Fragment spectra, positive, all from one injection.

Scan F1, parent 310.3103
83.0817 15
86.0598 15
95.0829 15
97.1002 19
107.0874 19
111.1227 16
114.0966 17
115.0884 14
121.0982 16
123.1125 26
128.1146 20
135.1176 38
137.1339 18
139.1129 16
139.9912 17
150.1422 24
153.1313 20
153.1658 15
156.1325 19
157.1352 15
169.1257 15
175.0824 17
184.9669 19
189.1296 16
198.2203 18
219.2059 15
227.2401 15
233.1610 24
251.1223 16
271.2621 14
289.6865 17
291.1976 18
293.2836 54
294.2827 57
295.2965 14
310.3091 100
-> Ion formula probably C20H40NO+. Much of the strong signal is not assigned to this ion. RT = 8.2 min

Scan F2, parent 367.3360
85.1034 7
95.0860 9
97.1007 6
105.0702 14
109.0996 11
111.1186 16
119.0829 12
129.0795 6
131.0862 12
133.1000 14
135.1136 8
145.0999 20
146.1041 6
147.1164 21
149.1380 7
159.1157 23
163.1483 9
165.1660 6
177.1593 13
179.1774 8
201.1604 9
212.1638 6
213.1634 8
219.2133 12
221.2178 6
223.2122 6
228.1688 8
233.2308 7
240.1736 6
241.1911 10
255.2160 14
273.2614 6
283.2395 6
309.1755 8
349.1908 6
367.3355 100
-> Ion formula C27H43+; adduct and structure open. RT = 8.3 min

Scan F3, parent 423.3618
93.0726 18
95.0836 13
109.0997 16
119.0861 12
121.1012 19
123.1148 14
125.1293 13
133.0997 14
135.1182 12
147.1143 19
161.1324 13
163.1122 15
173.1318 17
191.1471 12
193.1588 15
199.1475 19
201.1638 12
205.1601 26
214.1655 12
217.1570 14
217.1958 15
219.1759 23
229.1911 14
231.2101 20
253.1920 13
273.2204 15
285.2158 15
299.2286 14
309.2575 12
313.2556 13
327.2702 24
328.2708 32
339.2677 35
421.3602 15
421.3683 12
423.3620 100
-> Ion formula probably C30H47O+. RT = 8.8 min

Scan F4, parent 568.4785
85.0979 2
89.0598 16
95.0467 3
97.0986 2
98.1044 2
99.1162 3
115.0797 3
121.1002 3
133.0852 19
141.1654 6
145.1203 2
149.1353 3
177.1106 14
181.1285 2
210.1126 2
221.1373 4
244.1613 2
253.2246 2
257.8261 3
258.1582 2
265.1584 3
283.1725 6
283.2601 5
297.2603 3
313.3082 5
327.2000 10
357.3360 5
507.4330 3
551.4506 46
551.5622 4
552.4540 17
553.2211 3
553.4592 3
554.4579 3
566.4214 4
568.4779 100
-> Ion formula probably C30H66NO8+. This ion alone may not settle the call. (p = 0.52). RT = 8.2 min.
Peak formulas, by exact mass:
m/z 99.1162 C7H15+
m/z 121.1002 C9H13+
m/z 210.1126 C11H16NO3+
m/z 327.2000 C14H31O8+
m/z 551.4506 C30H63O8+ loss of NH3
m/z 568.4779 C30H66NO8+ precursor

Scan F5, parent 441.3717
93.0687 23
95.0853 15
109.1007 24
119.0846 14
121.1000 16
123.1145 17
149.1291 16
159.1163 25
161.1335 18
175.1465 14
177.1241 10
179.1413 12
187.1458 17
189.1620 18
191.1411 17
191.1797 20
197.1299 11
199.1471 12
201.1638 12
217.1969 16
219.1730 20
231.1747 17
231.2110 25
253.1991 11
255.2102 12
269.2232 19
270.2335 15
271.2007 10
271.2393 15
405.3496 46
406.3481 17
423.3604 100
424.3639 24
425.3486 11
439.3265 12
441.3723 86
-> Likely formula C30H48O2 ([M+H]+, ion C30H49O2+). (p = 0.84). RT = 7.9 min.
Possible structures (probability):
Protopanaxatriol, CC(C)=CCCC(C)(O)C1CCC2(C)C1C(O)CC1C3(C)CCC(O)C(C)(C)C3C(O)CC12C as [M+H-2H2O]+ 0.16
CC(C)C1CCC2C1(C)CCC1(C)C3=C(CC(=O)C21C)C1(C)CCC(O)C(C)(C)C1CC3 as [M+H]+ 0.07
Ganodermadiol, CC(=CCCC(C)C1CCC2(C)C3=CCC4C(C)(CCC(O)C4(C)C)C3=CCC12C)CO as [M+H]+ 0.03
other 0.74
Peak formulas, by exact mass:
m/z 95.0853 C7H11+
m/z 109.1007 C8H13+
m/z 119.0846 C9H11+
m/z 159.1163 C12H15+
m/z 161.1335 C12H17+
m/z 191.1797 C14H23+
m/z 199.1471 C15H19+
m/z 201.1638 C15H21+
m/z 219.1730 C15H23O+
m/z 231.1747 C16H23O+
m/z 231.2110 C17H27+
m/z 255.2102 C19H27+
m/z 270.2335 C20H30+•
m/z 405.3496 C30H45+ loss of 2 H2O
m/z 423.3604 C30H47O+ loss of H2O
m/z 441.3723 C30H49O2+ precursor

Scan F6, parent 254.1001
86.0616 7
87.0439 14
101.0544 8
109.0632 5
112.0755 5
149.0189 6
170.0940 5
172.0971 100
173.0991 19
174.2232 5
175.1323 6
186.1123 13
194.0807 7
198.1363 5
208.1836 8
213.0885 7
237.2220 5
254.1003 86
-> Likely formula C10H17NO5 ([M+Na]+, ion C10H17NNaO5+). Likely class: Carboxylic acids and derivatives. A better scan would help confirm this. (p = 0.72). RT = 9.0 min.
Possible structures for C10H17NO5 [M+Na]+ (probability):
2-[acetyl(2-acetyloxyethyl)amino]ethyl acetate, CC(=O)OCCN(CCOC(C)=O)C(C)=O 0.28
CC(=O)OC1CN2CCC(O)C2C(O)C1O 0.05
(2-acetamido-3-acetyloxy-2-methylpropyl) acetate, CC(=O)NC(C)(COC(C)=O)COC(C)=O 0.04
CC(=O)OC1CCN2CC(O)C(O)C(O)C12 0.03
other 0.60
Peak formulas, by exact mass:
m/z 87.0439 C4H7O2+
m/z 109.0632 C5H10NaO+
m/z 112.0755 C6H10NO+
m/z 172.0971 C8H14NO3+ loss of C2H3NaO2
m/z 186.1123 C9H16NO3+ loss of CHNaO2
m/z 194.0807 C10H12NO3+ loss of H5NaO2
m/z 254.1003 C10H17NNaO5+ precursor

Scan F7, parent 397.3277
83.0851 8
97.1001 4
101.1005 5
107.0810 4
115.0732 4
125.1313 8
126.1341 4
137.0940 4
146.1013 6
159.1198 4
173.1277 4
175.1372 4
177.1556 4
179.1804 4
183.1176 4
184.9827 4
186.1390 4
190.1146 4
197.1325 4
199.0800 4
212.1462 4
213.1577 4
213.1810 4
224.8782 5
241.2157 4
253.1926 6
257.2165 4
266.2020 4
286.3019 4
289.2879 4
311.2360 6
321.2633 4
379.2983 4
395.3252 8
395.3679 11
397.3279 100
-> Ion formula probably C22H46NaO4+. This ion alone may not settle the call. RT = 8.4 min

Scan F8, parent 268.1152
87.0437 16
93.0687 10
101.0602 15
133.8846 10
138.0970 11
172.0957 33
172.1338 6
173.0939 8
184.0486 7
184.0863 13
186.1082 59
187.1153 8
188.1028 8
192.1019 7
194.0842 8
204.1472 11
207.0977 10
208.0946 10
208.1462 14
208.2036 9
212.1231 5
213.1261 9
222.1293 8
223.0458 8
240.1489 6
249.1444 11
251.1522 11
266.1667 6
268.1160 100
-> Ion formula probably C11H19NNaO5+. A better scan would help confirm this. RT = 9.1 min

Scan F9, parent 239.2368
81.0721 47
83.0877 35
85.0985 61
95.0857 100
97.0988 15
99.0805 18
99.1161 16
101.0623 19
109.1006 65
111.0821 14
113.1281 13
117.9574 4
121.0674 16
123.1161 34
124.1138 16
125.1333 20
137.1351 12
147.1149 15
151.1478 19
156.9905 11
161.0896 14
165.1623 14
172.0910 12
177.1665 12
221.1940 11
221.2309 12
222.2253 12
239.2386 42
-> Ion formula C16H31O+; adduct and structure open. A better scan would help confirm this. RT = 7.9 min

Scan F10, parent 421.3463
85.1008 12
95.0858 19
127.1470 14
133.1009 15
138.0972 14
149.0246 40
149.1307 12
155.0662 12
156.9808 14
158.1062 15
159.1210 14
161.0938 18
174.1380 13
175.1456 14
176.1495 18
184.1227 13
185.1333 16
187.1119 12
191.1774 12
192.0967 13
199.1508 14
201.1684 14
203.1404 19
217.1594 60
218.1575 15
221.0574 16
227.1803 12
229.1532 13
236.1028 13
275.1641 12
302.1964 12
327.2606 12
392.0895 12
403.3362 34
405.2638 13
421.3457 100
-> Ion formula probably C30H45O+. Much of the strong signal is not assigned to this ion. RT = 9.0 min

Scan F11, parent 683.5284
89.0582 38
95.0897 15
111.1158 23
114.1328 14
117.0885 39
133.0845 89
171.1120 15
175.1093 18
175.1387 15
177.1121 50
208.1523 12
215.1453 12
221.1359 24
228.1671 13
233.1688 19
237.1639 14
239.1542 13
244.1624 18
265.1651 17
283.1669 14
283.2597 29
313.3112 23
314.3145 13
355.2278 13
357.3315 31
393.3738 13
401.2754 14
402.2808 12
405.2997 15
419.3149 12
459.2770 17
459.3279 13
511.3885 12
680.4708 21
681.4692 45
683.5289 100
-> Ion formula probably C36H75O11+. This ion alone may not settle the call. Much of the strong signal is not assigned to this ion. RT = 8.2 min

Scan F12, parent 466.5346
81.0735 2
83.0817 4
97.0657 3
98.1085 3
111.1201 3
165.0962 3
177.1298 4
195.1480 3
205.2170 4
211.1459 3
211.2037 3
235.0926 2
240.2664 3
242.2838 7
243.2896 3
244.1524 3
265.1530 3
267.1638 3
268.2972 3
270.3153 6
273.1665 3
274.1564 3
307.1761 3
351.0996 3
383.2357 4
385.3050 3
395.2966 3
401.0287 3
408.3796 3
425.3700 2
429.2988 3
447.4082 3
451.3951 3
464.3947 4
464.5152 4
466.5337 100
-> Ion formula probably C32H68N+. RT = 9.3 min

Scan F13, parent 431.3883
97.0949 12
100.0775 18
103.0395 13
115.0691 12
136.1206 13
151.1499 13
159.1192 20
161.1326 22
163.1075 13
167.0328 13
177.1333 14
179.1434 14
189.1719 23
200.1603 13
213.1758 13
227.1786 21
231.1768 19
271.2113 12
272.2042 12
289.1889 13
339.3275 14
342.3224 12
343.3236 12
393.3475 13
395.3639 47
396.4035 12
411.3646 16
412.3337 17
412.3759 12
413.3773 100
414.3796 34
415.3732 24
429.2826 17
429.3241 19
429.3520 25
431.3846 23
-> Ion formula C29H51O2+; adduct and structure open. Much of the strong signal is not assigned to this ion. RT = 8.2 min

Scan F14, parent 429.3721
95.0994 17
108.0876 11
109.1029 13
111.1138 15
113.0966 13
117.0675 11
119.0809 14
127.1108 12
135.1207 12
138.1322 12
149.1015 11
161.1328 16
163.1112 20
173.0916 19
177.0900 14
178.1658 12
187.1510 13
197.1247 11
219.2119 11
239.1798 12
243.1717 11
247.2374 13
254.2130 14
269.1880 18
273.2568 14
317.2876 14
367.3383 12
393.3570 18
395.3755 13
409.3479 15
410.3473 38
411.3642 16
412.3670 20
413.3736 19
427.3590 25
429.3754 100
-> Ion formula probably C29H49O2+. RT = 9.0 min

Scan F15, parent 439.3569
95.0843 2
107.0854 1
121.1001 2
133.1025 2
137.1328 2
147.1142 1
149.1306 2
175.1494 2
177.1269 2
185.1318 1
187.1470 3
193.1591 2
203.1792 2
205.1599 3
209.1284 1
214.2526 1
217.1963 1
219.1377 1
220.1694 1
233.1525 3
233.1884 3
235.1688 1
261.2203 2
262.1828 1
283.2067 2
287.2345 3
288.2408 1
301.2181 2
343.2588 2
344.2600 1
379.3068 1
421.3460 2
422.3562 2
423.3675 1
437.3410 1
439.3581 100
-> Likely formula C30H46O2 ([M+H]+, ion C30H47O2+). RT = 8.6 min

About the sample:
Listed for the study as a whole: Homo sapiens, environmental samples
Mass spectrometer: maXis
Preparation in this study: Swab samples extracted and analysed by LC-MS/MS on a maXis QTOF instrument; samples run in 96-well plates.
Material: house floor surface
Data set: Amazon skin and environmental samples
